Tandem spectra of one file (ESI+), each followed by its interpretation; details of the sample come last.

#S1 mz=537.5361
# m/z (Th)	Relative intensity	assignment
281.2976	13
282.2800	100	C18H36NO+
283.2849	20
284.2907	4
299.3078	19
300.3116	4
537.5366	45	C34H69N2O2+ precursor
Best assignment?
Tentatively N-[2-(hexadecanoylamino)ethyl]hexadecanamide, CCCCCCCCCCCCCCCC(=O)NCCNC(=O)CCCCCCCCCCCCCCC or a related isomer (C34H68N2O2, [M+H]+). Likely class: Fatty Acyls. (p = 0.68). RT = 628 s.
Ranked candidates for C34H68N2O2 [M+H]+: 68% N-[2-(hexadecanoylamino)ethyl]hexadecanamide, CCCCCCCCCCCCCCCC(=O)NCCNC(=O)CCCCCCCCCCCCCCC; 32% none of these

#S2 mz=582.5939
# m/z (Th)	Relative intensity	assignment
145.0863	8
152.0793	5
156.1398	9
254.2432	8
280.2921	8
281.2934	14	C18H37N2+
282.1876	6
282.2778	100	C18H36NO+
283.2784	15
284.2817	12
290.1386	6
299.3052	22	C18H39N2O+
300.3015	13
301.3036	6
306.1334	6
318.0188	8
341.3257	6
348.9760	6
372.9718	5
426.3087	7
444.9159	7
478.5804	7
509.4887	7
537.5372	69	C34H69N2O2+ loss of C2H7N
538.5400	17
539.5386	11
559.8718	5
579.9052	9
Annotation?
Tentatively N-[2-(hexadecanoylamino)ethyl]octadecanamide, CCCCCCCCCCCCCCCCCC(=O)NCCNC(=O)CCCCCCCCCCCCCCC or a related isomer (C36H72N2O2, [M+NH4]+). (p = 0.69). RT = 629 s.
Ranked candidates for C36H72N2O2 [M+NH4]+: 69% N-[2-(hexadecanoylamino)ethyl]octadecanamide, CCCCCCCCCCCCCCCCCC(=O)NCCNC(=O)CCCCCCCCCCCCCCC; 31% none of these

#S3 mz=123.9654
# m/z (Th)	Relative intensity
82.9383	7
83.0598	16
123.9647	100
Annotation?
Likely inorganic or metal-containing ion. This scan alone may not settle the call. (p = 0.72). RT = 629 s

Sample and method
Organism or sample type: Homo sapiens
MS platform: maXis impact HD
Material: stool (fecal swab)
Extract: 90% ethanol-water
Method: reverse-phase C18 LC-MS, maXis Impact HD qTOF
Dataset: American Gut Phase 1 - Metabolomics
